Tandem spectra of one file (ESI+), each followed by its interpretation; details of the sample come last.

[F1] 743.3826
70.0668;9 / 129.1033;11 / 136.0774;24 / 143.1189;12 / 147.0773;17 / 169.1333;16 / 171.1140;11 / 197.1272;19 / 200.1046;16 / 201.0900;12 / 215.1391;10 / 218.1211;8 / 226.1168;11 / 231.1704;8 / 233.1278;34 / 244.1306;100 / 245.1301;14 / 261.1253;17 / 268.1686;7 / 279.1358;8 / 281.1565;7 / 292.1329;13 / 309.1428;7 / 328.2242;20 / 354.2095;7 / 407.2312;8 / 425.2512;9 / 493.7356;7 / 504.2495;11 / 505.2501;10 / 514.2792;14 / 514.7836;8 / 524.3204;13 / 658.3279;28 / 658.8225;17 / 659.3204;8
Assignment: Fragments with one fitting formula: 147.0773 C5H11N2O3+, 143.1189 C7H15N2O+, 129.1033 C6H13N2O+. Formula: undetermined. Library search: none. Eluted at 224 s.

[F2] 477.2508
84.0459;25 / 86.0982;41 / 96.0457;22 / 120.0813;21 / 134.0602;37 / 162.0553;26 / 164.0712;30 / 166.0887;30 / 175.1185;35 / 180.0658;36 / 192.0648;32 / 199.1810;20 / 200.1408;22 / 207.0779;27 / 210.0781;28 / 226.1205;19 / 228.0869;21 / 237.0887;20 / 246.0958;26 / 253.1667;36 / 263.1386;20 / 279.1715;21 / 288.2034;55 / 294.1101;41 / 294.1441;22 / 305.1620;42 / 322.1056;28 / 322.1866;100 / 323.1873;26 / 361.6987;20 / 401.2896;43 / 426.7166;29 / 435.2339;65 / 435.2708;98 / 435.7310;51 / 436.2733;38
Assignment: Fragments with one fitting formula: 120.0813 C8H10N+, 96.0457 C5H6NO+. Often a marker: 120.0813 (phenylalanine immonium); isomers are possible. Formula: undetermined. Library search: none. Eluted at 240 s.

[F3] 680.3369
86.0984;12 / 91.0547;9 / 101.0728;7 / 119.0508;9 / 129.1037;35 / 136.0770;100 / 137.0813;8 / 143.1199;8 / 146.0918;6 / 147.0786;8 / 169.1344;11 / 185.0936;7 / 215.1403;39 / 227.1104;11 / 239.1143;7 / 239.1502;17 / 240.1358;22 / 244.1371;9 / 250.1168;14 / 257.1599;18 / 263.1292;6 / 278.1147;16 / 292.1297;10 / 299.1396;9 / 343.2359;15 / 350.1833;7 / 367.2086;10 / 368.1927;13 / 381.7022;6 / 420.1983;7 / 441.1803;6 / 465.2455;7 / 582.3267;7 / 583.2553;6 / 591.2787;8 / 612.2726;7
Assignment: Fragments with one fitting formula: 136.0770 C8H10NO+, 129.1037 C6H13N2O+, 91.0547 C7H7+. Often a marker: 136.0770 (tyrosine immonium); isomers are possible. Formula: undetermined. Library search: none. Eluted at 220 s.

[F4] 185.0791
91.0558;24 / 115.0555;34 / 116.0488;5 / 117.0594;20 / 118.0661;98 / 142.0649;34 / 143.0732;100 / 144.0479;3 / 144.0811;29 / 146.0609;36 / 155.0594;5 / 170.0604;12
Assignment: Fragments with one fitting formula: 118.0661 C8H8N+. Formula: undetermined. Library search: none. Eluted at 50 s.

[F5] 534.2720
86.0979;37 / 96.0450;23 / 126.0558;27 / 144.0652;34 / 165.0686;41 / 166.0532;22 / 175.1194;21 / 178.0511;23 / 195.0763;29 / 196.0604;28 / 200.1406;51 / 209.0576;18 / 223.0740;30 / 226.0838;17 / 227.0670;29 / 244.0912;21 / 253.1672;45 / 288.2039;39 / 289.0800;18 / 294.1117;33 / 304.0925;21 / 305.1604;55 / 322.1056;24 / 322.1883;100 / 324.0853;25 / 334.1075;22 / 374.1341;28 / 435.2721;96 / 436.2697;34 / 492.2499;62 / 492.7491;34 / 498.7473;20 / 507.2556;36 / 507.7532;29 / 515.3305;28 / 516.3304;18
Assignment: Fragments with one fitting formula: 126.0558 C6H8NO2+, 96.0450 C5H6NO+. Formula: undetermined. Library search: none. Eluted at 239 s.

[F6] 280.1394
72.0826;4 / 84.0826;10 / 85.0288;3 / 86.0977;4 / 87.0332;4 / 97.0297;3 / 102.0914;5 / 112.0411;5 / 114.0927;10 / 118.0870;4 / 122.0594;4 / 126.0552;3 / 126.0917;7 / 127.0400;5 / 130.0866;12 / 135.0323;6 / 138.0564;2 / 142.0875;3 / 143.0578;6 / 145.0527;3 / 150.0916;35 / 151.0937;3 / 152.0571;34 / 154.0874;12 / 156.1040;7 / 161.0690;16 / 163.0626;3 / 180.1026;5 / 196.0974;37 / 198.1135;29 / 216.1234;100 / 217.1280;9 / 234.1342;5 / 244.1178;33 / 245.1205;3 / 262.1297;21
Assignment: Likely formula C11H21NO7 ([M+H]+, ion C11H22NO7+). Likely class: Carboxylic acids and derivatives. This scan alone may not settle the call. Eluted at 19 s.
Structure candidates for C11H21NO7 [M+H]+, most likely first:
CC(C)C(NCC(=O)C(O)C(O)C(O)CO)C(=O)O: 0.18
N-(1-Deoxy-1-fructosyl)valine, CC(C)C(NCC1(O)OC(CO)C(O)C1O)C(=O)O: 0.16
N-(1-deoxy-fructopyranos-1-yl)-valine betaine, CC(C)C(NCC1(O)OCC(O)C(O)C1O)C(=O)O: 0.15
CC(C)C(NC(C=O)C(O)C(O)C(O)CO)C(=O)O: 0.07
other: 0.44
Peak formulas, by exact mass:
262.1297 C11H20NO6+
234.1342 C10H20NO5+
216.1234 C10H18NO4+
198.1135 C10H16NO3+
196.0974 C10H14NO3+
180.1026 C10H14NO2+
154.0874 C8H12NO2+
152.0571 C4H10NO5+
150.0916 C9H12NO+
130.0866 C6H12NO2+
127.0400 C6H7O3+
126.0917 C7H12NO+
118.0870 C5H12NO2+
114.0927 C6H12NO+
102.0914 C5H12NO+

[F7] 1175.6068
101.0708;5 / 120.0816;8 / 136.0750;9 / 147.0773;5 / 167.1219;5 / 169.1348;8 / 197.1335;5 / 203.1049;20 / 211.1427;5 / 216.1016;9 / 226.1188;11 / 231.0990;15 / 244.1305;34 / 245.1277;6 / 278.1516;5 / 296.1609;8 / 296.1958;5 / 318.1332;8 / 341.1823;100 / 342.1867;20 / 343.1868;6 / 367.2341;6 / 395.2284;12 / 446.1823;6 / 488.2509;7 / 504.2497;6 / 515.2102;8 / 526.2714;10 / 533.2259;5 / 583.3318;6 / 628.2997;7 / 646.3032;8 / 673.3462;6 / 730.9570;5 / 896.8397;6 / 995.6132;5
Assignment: Fragments with one fitting formula: 169.1348 C9H17N2O+, 147.0773 C5H11N2O3+, 120.0816 C8H10N+. Formula: undetermined. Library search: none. Eluted at 304 s.

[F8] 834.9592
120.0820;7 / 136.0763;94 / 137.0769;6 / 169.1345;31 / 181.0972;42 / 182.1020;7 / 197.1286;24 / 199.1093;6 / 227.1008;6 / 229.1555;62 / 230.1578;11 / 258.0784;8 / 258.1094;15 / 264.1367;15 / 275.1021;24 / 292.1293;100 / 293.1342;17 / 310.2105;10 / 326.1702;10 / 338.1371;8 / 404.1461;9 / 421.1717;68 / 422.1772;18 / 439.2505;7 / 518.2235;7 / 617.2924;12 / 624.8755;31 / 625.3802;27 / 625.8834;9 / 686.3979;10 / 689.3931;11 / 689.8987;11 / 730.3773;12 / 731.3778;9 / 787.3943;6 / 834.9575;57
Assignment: Fragments with one fitting formula: 169.1345 C9H17N2O+, 120.0820 C8H10N+. Formula: undetermined. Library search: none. Eluted at 273 s.

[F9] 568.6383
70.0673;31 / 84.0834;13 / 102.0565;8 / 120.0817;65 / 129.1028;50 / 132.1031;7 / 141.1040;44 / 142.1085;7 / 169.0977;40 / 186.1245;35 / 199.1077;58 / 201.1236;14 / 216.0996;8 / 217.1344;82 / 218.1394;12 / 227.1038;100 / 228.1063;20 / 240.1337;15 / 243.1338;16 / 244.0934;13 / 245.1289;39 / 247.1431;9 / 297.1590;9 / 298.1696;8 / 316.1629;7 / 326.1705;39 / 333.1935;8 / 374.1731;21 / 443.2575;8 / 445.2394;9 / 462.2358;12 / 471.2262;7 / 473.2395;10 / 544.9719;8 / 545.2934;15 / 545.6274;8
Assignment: Fragments with one fitting formula: 132.1031 C6H14NO2+, 120.0817 C8H10N+. Often a marker: 120.0817 (phenylalanine immonium); isomers are possible. Formula: undetermined. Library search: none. Eluted at 245 s.

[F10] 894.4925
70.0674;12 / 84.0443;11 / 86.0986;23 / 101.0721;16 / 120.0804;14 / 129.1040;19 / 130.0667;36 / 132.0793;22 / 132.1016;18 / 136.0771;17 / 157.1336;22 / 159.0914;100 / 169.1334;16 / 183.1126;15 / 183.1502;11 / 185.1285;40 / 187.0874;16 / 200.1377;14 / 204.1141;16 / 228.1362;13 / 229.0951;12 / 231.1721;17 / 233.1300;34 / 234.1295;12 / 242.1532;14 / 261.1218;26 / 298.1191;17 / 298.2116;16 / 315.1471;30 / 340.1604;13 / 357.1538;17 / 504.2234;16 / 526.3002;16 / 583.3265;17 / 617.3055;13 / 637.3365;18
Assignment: Fragments with one fitting formula: 136.0771 C8H10NO+, 101.0721 C4H9N2O+, 84.0443 C4H6NO+. Often a marker: 136.0771 (tyrosine immonium); isomers are possible. Formula: undetermined. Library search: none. Eluted at 294 s.

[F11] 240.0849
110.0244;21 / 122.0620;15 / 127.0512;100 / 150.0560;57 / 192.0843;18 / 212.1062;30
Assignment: Formula: undetermined. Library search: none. Eluted at 27 s.

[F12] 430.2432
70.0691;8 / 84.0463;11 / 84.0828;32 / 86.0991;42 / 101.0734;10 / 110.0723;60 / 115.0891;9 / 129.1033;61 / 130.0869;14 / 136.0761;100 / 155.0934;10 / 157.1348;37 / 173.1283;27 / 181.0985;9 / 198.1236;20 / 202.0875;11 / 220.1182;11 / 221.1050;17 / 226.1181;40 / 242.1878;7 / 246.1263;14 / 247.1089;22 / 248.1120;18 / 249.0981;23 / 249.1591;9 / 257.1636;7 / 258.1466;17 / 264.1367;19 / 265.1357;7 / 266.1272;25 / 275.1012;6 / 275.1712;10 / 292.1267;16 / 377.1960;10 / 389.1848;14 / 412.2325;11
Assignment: Fragments with one fitting formula: 157.1348 C8H17N2O+, 155.0934 C6H11N4O+, 130.0869 C6H12NO2+, 129.1033 C6H13N2O+. Formula: undetermined. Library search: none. Eluted at 219 s.

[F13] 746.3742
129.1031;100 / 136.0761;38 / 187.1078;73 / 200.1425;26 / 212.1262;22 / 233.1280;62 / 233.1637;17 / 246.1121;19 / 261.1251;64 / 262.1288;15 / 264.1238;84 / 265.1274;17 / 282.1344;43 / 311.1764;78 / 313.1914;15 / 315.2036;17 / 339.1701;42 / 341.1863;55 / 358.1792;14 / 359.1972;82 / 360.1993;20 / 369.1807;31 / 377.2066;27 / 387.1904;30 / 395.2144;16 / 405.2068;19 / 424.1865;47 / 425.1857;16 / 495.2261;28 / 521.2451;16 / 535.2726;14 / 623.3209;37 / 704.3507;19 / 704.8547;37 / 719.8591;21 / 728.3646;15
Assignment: Losses from the precursor: H2O to 728.3646. Fragments with one fitting formula: 129.1031 C6H13N2O+. Formula: undetermined. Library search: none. Eluted at 240 s.

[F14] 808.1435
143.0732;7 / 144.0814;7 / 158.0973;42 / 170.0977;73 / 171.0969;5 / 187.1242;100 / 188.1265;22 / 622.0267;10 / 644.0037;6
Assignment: Fragments with one fitting formula: 170.0977 C12H12N+, 158.0973 C11H12N+, 144.0814 C10H10N+. Formula: undetermined. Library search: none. Eluted at 175 s.

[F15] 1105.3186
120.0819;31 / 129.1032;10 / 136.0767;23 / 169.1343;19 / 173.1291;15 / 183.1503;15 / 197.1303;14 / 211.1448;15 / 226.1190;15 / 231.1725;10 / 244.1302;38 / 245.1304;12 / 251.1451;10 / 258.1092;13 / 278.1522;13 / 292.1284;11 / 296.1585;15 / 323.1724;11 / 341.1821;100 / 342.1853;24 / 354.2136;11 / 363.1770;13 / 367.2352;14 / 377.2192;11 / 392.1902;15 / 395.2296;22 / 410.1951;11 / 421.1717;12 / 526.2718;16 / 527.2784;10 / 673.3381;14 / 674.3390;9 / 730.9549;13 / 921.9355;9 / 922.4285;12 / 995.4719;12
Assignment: Fragments with one fitting formula: 136.0767 C8H10NO+, 129.1032 C6H13N2O+, 120.0819 C8H10N+. Often a marker: 136.0767 (tyrosine immonium), 120.0819 (phenylalanine immonium); isomers are possible. Formula: undetermined. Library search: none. Eluted at 306 s.

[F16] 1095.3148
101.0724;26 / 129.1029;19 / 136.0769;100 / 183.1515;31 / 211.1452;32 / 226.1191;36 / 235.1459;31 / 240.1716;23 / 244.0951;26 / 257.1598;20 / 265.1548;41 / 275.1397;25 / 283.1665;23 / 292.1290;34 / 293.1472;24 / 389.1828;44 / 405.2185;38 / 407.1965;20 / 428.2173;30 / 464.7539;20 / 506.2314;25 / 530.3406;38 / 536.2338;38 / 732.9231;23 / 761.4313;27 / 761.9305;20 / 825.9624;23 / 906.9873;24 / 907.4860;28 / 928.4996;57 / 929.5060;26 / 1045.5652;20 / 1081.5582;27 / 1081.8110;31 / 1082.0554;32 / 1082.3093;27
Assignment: Fragments with one fitting formula: 136.0769 C8H10NO+, 129.1029 C6H13N2O+. Often a marker: 136.0769 (tyrosine immonium); isomers are possible. Formula: undetermined. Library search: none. Eluted at 300 s.

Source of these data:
Sample origin: Bos taurus (cow) with fermenting bacteria
Acquired on: maXis
Brand: Oikos
Extract: ethanol-water (19:1)
Material: yogurt
Method: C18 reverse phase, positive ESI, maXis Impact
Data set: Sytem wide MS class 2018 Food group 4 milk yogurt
